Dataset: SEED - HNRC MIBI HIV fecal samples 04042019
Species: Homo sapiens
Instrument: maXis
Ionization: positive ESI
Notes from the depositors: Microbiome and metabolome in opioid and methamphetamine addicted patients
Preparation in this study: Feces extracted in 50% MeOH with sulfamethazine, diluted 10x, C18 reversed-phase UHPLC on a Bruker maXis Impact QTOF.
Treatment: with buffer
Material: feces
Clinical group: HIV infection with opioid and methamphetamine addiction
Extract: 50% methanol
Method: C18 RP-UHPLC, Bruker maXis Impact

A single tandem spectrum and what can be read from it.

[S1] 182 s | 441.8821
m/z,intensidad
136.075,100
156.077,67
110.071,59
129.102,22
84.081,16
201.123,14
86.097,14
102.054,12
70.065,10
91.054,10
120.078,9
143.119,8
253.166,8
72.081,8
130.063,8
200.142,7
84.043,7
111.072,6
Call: Fragments with one fitting formula: 136.075 C8H10NO+, 110.071 C5H8N3+, 102.054 C4H8NO2+, 91.054 C7H7+, 86.097 C5H12N+, 72.081 C4H10N+, 70.065 C4H8N+. Often a marker: 136.075 (tyrosine immonium), 110.071 (histidine immonium); isomers are possible.
